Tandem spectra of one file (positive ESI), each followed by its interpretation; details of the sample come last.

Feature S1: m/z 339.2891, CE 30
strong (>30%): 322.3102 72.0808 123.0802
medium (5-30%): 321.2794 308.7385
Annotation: Tentative composition C21H39O3+. A better scan would help confirm this. The spectrum may be mixed. Observed at 2.6 min.

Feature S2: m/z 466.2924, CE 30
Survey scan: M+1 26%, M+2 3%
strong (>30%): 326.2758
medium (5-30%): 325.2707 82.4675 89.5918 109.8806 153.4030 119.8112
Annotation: Tentative composition C22H45NO7P+. A better scan would help confirm this. Observed at 2.7 min.

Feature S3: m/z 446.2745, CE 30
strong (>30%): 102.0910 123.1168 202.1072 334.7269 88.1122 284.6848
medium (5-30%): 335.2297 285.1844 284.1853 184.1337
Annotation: Tentative formulas, best first: C22H40NO8+ (63% of fragment height). Under C22H40NO8+: assigned ions: 285.1844 C19H25O2+, 284.1853 C15H26NO4+, 202.1072 C9H16NO4+, 184.1337 C10H18NO2+, 123.1168 C9H15+. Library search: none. The spectrum may be mixed. Observed at 2.6 min.

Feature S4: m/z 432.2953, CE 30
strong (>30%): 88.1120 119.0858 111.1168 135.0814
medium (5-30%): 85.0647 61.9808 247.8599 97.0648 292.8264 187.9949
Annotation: Small ions: 111.1168 C8H15+, 97.0648 C6H9O+, 88.1120 C5H14N+, 85.0647 C5H9O+. No formula scored well. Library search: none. The spectrum may be mixed. Observed at 2.6 min.

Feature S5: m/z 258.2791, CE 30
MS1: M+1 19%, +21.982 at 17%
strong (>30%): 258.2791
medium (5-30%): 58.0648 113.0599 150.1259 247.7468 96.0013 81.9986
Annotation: Tentative composition C16H36NO+. Observed at 2.7 min.

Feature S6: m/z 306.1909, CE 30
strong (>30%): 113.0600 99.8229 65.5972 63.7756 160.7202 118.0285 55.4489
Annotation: Tentative composition C14H28NO6+. A better scan would help confirm this. The spectrum may be mixed. Observed at 2.7 min.

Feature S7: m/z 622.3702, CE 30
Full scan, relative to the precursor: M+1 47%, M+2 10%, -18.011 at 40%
strong (>30%): 184.0731 [C5H15NO4P+]
medium (5-30%): 622.3757 [precursor]
weak (<5%): 86.0961
Annotation: A weak lead: PC 22:2;O2, C30H56NO10P, [M+H]+. A better scan would help confirm this. Estimated probability 0.67. Observed at 2.6 min.

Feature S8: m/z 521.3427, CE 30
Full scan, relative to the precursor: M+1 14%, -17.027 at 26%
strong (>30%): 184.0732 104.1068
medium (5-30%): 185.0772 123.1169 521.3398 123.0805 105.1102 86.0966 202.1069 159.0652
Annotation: A weak lead: LPC 18:2, C26H50NO7P, [M+H]+. What was isolated is the M+1 isotope of that ion. Estimated probability 0.67. Observed at 2.7 min.

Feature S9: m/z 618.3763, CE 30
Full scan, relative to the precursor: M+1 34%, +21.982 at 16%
strong (>30%): 184.0731 [C5H15NO4P+]
weak (<5%): 618.3773 [precursor]
Annotation: Tentative composition C31H57NO9P+. Observed at 2.6 min.

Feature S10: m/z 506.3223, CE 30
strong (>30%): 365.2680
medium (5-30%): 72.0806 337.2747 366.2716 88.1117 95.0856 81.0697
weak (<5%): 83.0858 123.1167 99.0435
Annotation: Tentative formulas, best first: C27H44N3O6+ (87% of fragment height). If right, neutral C27H43N3O6, [M+H]+. Under C27H44N3O6+: main product ions: 365.2680 C22H37O4+, 123.1167 C9H15+, 99.0435 C5H7O2+, 95.0856 C7H11+, 88.1117 C5H14N+, 83.0858 C6H11+, 81.0697 C6H9+, 72.0806 C4H10N+. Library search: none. The spectrum may be mixed. Observed at 2.7 min.

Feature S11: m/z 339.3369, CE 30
strong (>30%): 322.3095 [C21H40NO+ loss of NH3] 339.3371 [precursor]
medium (5-30%): 72.0807 [C4H10N+] 209.0782 321.2776 109.1014 [C8H13+] 209.0528 198.2547 115.1013 93.0799
Annotation: A weak lead: FA 18:1 amide of 1,3-diaminopropane, C21H42N2O, [M+H]+. Estimated probability 0.63. The spectrum may be mixed. Observed at 2.7 min.

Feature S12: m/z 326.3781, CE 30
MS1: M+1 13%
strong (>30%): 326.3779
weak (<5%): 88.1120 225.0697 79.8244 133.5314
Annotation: Tentative composition C22H48N+. A better scan would help confirm this. Observed at 2.6 min.

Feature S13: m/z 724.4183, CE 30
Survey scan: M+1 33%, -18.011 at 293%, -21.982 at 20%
strong (>30%): 184.0731 [C5H15NO4P+]
weak (<5%): 510.7739
Annotation: Likely the lipid PS 32:6 (C38H62NO10P, [M+H]+). Estimated probability 0.82. Observed at 2.6 min.

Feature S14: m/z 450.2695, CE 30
strong (>30%): 85.0282 [C4H5O2+] 95.0853 [C7H11+] 88.1121
medium (5-30%): 81.0700 [C6H9+] 60.0807 109.1009 [C8H13+] 67.0539 [C5H7+] 97.0645 [C6H9O+] 284.9540 151.9800
Annotation: Tentative composition C21H40NO9+. The call may need more than this one scan. Estimated probability 0.53. The spectrum may be mixed. Observed at 2.7 min.

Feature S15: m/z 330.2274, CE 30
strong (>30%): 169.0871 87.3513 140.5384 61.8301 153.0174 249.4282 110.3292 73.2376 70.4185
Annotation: Tentative composition C17H32NO5+. A better scan would help confirm this. Much of the strong signal is not assigned to this ion. The spectrum may be mixed. Observed at 2.6 min.

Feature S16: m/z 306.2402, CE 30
strong (>30%): 306.2408 [precursor]
medium (5-30%): 113.0595 [C6H9O2+] 174.0429 97.0645 [C6H9O+] 223.8537
Annotation: A weak lead: NAE 15:1, C17H33NO2, [M+Na]+. This ion alone may not settle the call. Estimated probability 0.84. The spectrum may be mixed. Observed at 2.6 min.

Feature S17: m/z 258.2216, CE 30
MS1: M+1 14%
strong (>30%): 150.1281 [C10H16N+] 258.2226 [precursor] 113.0596 199.2454
Annotation: Tentative composition C18H28N+. A better scan would help confirm this. Estimated probability 0.88. Observed at 2.6 min.

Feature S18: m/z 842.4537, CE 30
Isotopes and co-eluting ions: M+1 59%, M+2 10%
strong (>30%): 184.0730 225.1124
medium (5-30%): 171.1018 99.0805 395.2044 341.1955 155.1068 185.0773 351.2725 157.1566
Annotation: Small ions: 155.1068 C9H15O2+, 99.0805 C6H11O+. No formula scored well. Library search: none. Observed at 2.6 min.

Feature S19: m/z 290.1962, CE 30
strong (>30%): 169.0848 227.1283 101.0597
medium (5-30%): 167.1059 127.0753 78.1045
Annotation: Ion C14H28NO5+, likely [M+NH4]+ of C14H24O5; structure open. Much of the strong signal is not assigned to this ion. The spectrum may be mixed. Observed at 2.6 min.

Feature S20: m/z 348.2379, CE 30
strong (>30%): 169.0864 [C9H13O3+] 97.0651 [C6H9O+] 75.1710
medium (5-30%): 55.8666
Annotation: Tentative composition C17H34NO6+. A better scan would help confirm this. Estimated probability 0.79. The spectrum may be mixed. Observed at 2.7 min.

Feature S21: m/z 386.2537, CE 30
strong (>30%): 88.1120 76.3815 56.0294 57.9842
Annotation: Tentative composition C20H36NO6+. Much of the strong signal is not assigned to this ion. The spectrum may be mixed. Observed at 2.6 min.

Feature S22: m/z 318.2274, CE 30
strong (>30%): 99.0440 [C5H7O2+] 97.0647 [C6H9O+] 115.0753 [C6H11O2+] 113.0595 [C6H9O2+] 109.0646 [C7H9O+] 157.0858 [C8H13O3+]
medium (5-30%): 77.9722 133.0238
Annotation: Tentative composition C16H32NO5+. Estimated probability 0.83. The spectrum may be mixed. Observed at 2.6 min.

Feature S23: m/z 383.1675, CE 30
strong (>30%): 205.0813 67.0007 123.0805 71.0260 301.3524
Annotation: Tentative composition C17H28NaO8+. This ion alone may not settle the call. The spectrum may be mixed. Observed at 2.7 min.

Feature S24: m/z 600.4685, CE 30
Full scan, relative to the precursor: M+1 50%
strong (>30%): 89.0598 [C4H9O2+] 133.0864 [C6H13O3+] 85.1012 [C6H13+] 71.0857 [C5H11+]
medium (5-30%): 73.0644 [C4H9O+] 520.1592 585.8240 177.1114 [C8H17O4+]
Annotation: [M+NH4]+ of C30H62O10; probably Polidocanol, CCCCCCCCCCCCOCCOCCOCCOCCOCCOCCOCCOCCOCCO or a near isomer. Class: Organooxygen compounds. Estimated probability 0.72. Observed at 2.6 min.
Chance of each structure for C30H62O10 [M+NH4]+: 72% Polidocanol, CCCCCCCCCCCCOCCOCCOCCOCCOCCOCCOCCOCCOCCO; 28% other

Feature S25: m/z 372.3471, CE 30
strong (>30%): 88.1120 [C5H14N+] 97.1012 [C7H13+] 83.0854 [C6H11+] 113.0599 [C6H9O2+] 111.1174 [C8H15+] 81.0703 [C6H9+] 319.2989 [C22H39O+ loss of 2 H2O + NH3] 59.0602 316.8764 301.9321
Annotation: Tentative composition C22H46NO3+. Estimated probability 0.90. The spectrum may be mixed. Observed at 2.6 min.

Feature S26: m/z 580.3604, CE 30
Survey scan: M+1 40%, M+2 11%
strong (>30%): 184.0730 [C5H15NO4P+]
weak (<5%): 580.3611 [precursor]
Annotation: A weak lead: PC 20:1;O, C28H54NO9P, [M+H]+. Estimated probability 0.56. Observed at 2.6 min.

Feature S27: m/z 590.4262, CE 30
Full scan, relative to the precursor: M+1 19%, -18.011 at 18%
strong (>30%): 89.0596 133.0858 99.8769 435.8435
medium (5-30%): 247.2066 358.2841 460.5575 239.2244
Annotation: Tentative composition C31H60NO9+. Estimated probability 0.82. Observed at 2.6 min.

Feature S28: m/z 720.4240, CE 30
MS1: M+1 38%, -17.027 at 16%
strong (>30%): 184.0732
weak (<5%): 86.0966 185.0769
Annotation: A weak lead: PC 28:4;O3, C36H64NO11P, [M+H]+. What was isolated is the M+2 isotope of that ion. Estimated probability 0.61. Observed at 2.6 min.

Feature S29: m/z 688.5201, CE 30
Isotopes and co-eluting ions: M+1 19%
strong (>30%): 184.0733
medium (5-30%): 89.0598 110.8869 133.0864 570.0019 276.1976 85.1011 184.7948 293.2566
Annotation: Small ions: 89.0598 C4H9O2+, 85.1011 C6H13+. No formula scored well. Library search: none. Observed at 2.6 min.

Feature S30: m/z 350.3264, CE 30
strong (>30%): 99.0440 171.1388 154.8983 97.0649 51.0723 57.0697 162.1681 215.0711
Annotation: Tentative composition C19H44NO4+. A better scan would help confirm this. The spectrum may be mixed. Observed at 2.6 min.

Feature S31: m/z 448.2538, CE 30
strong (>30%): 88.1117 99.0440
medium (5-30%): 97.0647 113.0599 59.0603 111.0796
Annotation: Small ions: 113.0599 C6H9O2+, 99.0440 C5H7O2+, 97.0647 C6H9O+, 88.1117 C5H14N+, 59.0603 C2H7N2+. No formula scored well. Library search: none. The spectrum may be mixed. Observed at 2.6 min.

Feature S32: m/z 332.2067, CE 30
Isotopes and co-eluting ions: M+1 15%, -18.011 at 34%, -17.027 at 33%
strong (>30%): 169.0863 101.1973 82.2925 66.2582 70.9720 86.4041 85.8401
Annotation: Tentative composition C16H30NO6+. A better scan would help confirm this. Much of the strong signal is not assigned to this ion. Observed at 2.6 min.

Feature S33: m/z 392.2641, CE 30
strong (>30%): 88.1116 [C5H14N+] 97.0640 [C6H9O+] 113.0593 [C6H9O2+] 149.0233 [C8H5O3+] 99.0441 [C5H7O2+] 111.0807 [C7H11O+] 121.8691 159.0354 67.9325
Annotation: Tentative composition C19H38NO7+. Estimated probability 0.61. The spectrum may be mixed. Observed at 2.6 min.

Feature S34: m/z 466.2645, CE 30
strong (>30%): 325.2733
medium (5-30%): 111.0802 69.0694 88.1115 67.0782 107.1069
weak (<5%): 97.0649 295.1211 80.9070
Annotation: Tentative formulas, best first: C21H40NO10+ (69% of fragment height). Under C21H40NO10+: peaks explained: 325.2733 C20H37O3+, 111.0802 C7H11O+, 97.0649 C6H9O+, 69.0694 C5H9+. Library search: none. The spectrum may be mixed. Observed at 2.6 min.

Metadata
Sample origin: Caenorhabditis elegans
Mass spectrometer: Thermo Orbitrap ID-X Tribrid
Study design: Lipidomics of C. elegans comparing wild type, osm-8 null mutants and osm-8; ptr-23 double mutants grown under isotonic conditions. The study asks how skin-expressed osm-8 and ptr-23 alter lysosomal lipids such as BMP.
Medium: NGM plates with OP50, 51 mM NaCl
Material: whole worms (day 1 adults)
Time: day 1 adult
Method: positive mode lipidomics, C18
Genotype: wild type
Project: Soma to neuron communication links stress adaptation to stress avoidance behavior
